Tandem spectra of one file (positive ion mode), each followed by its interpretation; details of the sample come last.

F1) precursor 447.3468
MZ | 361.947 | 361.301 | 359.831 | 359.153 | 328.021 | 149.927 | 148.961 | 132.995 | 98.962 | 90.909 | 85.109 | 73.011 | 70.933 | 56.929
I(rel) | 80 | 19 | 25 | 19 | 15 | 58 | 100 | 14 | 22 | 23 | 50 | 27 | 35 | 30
Best ion formula, uncertain: C28H47O4+. Some main peaks are unassigned, so the spectrum may be mixed. Eluted at 4.5 min.

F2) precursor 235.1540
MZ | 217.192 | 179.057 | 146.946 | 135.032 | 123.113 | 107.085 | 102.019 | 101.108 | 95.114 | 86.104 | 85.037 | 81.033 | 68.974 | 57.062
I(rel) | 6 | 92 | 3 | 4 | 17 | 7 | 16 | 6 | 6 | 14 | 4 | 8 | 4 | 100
No formula scored well. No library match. Eluted at 4.5 min.

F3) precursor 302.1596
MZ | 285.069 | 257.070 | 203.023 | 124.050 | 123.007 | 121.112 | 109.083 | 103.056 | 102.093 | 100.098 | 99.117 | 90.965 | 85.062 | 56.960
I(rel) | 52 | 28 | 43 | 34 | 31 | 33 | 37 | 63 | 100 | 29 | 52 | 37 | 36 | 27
The ion is C14H24NO6+. A better scan would help confirm this. Some main peaks are unassigned, so the spectrum may be mixed. Eluted at 4.5 min.

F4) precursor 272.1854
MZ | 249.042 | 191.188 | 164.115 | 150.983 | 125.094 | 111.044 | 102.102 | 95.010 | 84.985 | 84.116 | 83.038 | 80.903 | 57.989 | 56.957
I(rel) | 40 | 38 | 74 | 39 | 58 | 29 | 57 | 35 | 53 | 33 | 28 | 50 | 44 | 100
No formula scored well. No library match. Eluted at 4.5 min.

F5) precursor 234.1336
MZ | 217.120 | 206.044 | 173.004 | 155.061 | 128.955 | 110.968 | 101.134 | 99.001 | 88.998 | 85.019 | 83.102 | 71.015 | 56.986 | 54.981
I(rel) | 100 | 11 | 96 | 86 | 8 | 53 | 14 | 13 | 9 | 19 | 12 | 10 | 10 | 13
Best ion formula, uncertain: C10H20NO5+. Some main peaks are unassigned, so the spectrum may be mixed. Eluted at 4.5 min.

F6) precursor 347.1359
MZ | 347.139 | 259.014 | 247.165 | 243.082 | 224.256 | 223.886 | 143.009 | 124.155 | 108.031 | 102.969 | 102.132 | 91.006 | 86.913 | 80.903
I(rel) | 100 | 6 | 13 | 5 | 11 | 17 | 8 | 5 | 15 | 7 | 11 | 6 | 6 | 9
No formula scored well. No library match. Eluted at 4.5 min.

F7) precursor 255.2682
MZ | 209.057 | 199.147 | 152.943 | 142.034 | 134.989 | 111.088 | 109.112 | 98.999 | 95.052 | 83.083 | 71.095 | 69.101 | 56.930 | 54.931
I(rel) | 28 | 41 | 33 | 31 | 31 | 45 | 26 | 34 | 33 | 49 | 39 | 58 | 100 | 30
No formula scored well. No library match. Eluted at 4.5 min.

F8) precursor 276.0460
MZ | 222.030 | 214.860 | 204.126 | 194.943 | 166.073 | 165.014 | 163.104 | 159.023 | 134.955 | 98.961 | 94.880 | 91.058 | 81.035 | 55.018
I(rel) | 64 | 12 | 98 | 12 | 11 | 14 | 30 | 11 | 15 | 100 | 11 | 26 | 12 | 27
No formula scored well. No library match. Eluted at 4.5 min.

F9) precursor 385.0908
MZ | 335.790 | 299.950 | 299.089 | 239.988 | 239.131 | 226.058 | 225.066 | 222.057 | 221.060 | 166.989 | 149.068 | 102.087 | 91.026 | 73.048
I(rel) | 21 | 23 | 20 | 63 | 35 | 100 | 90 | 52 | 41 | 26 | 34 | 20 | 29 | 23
Likely siloxane background ion. A better scan would help confirm this. Eluted at 4.5 min.

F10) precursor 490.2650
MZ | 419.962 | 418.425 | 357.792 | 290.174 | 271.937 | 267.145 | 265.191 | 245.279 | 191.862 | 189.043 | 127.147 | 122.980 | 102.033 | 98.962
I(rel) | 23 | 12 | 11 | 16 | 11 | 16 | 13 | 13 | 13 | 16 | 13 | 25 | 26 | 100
No formula scored well. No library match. Eluted at 4.5 min.

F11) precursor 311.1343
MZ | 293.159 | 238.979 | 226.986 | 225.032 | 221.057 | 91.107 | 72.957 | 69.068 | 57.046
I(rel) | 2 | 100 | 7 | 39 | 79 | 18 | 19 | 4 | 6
Likely siloxane background ion. A better scan would help confirm this. Eluted at 4.5 min.

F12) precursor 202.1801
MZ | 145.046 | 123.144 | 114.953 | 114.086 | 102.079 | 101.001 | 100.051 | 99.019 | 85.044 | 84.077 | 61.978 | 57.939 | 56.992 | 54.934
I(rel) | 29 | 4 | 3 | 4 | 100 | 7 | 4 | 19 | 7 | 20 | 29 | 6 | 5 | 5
Best ion formula, uncertain: C11H24NO2+. Some main peaks are unassigned, so the spectrum may be mixed. Eluted at 4.5 min.

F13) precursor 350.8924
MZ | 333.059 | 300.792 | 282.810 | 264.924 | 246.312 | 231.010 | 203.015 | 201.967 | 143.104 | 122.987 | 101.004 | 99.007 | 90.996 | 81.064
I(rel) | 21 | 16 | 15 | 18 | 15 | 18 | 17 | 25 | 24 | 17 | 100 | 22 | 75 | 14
No formula scored well. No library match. Eluted at 4.5 min.

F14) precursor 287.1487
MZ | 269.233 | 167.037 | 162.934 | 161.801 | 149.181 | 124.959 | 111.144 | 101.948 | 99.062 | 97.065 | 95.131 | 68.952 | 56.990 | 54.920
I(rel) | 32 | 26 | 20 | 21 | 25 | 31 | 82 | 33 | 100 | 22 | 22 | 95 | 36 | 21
No formula scored well. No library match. Eluted at 4.5 min.

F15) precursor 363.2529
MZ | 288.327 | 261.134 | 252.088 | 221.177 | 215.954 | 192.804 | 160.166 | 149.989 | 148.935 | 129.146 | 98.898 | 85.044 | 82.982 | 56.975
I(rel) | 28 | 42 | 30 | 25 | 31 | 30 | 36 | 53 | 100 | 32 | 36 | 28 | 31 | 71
Best ion formula, uncertain: C22H35O4+. Some main peaks are unassigned, so the spectrum may be mixed. Eluted at 4.5 min.

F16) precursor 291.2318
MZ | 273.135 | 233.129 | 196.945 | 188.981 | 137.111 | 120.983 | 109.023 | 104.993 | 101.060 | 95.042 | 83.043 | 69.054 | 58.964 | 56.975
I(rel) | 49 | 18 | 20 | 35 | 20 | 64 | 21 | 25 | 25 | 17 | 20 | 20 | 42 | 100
Best ion formula, uncertain: C19H31O2+. Some main peaks are unassigned, so the spectrum may be mixed. Eluted at 4.5 min.

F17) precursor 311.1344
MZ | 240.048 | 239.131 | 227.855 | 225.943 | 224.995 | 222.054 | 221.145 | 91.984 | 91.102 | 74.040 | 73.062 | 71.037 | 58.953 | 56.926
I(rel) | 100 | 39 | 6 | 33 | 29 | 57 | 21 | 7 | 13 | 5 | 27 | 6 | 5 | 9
Likely siloxane background ion. A better scan would help confirm this. Eluted at 4.5 min.

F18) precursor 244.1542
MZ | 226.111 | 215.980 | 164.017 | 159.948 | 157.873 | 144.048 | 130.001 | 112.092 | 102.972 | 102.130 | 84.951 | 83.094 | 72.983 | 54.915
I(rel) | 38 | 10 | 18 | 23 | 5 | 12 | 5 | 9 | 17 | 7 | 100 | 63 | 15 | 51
Best ion formula, uncertain: C12H22NO4+. Some main peaks are unassigned, so the spectrum may be mixed. Eluted at 4.5 min.

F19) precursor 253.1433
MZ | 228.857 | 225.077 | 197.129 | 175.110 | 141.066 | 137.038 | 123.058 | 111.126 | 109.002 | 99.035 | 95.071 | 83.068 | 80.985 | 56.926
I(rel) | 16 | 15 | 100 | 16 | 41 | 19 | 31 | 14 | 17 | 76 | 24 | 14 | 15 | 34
No formula scored well. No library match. Eluted at 4.5 min.

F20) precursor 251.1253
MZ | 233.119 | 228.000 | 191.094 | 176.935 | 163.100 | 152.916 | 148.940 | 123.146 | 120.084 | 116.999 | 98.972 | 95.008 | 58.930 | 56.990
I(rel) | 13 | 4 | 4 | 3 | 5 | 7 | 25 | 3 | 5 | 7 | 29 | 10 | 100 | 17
Best ion formula, uncertain: C12H20NaO4+. This ion alone may not settle the call. Some main peaks are unassigned, so the spectrum may be mixed. Eluted at 4.5 min.

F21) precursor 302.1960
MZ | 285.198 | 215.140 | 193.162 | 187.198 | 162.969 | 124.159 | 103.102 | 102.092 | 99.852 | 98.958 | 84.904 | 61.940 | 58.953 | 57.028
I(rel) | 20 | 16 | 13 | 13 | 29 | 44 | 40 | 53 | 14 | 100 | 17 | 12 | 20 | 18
Best ion formula, uncertain: C15H28NO5+. Some main peaks are unassigned, so the spectrum may be mixed. Eluted at 4.5 min.

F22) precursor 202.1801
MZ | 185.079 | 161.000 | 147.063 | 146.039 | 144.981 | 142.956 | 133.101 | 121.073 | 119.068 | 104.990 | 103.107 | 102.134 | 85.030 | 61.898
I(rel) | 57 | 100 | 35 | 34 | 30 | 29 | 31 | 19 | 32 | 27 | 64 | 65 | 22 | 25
Best ion formula, uncertain: C11H24NO2+. Some main peaks are unassigned, so the spectrum may be mixed. Eluted at 4.5 min.

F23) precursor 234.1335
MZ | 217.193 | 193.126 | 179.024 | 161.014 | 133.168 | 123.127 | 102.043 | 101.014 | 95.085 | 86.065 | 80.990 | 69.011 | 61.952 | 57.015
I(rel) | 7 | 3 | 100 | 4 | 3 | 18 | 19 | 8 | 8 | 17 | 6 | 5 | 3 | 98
Best ion formula, uncertain: C10H20NO5+. Some main peaks are unassigned, so the spectrum may be mixed. Eluted at 4.6 min.

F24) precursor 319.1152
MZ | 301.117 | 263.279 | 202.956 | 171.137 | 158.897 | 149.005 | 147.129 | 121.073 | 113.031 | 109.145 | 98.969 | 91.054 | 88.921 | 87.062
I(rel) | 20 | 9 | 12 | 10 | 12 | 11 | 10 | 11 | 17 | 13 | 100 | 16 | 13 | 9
Best ion formula, uncertain: C15H20NaO6+. Eluted at 4.6 min.

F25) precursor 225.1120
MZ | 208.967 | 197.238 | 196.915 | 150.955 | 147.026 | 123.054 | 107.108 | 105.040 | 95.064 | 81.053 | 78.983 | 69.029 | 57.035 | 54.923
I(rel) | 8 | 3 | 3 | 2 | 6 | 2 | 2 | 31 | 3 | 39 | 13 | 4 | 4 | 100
The ion is C12H17O4+. A better scan would help confirm this. Eluted at 4.6 min.

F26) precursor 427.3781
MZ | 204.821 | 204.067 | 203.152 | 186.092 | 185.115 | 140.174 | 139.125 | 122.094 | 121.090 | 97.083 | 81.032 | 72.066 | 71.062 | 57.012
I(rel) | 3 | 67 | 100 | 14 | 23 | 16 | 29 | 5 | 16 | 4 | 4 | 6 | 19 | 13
The ion is C26H51O4+. A better scan would help confirm this. Some main peaks are unassigned, so the spectrum may be mixed. Eluted at 4.6 min.

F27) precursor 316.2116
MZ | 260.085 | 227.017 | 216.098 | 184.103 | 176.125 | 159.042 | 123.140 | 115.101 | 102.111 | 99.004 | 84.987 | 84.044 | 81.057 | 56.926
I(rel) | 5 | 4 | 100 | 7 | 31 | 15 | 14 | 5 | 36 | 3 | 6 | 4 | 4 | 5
Best ion formula, uncertain: C16H30NO5+. Eluted at 4.6 min.

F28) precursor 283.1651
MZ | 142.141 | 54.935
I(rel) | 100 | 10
Best ion formula, uncertain: C14H23N2O4+. A better scan would help confirm this. Some main peaks are unassigned, so the spectrum may be mixed. Eluted at 4.6 min.

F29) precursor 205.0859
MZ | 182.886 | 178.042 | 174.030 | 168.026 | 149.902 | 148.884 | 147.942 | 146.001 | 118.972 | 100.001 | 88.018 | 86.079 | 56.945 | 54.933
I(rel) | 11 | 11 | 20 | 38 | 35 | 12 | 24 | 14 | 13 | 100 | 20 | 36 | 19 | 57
Best ion formula, uncertain: C12H13O3+. Some main peaks are unassigned, so the spectrum may be mixed. Eluted at 4.6 min.

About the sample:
Organism or sample type: Homo sapiens
Instrument: Orbitrap Eclipse
Study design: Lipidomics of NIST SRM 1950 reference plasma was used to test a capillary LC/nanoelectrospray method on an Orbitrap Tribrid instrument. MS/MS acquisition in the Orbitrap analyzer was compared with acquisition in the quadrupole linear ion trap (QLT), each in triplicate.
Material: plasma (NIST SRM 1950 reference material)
Method: MS/MS in quadrupole linear ion trap
Title: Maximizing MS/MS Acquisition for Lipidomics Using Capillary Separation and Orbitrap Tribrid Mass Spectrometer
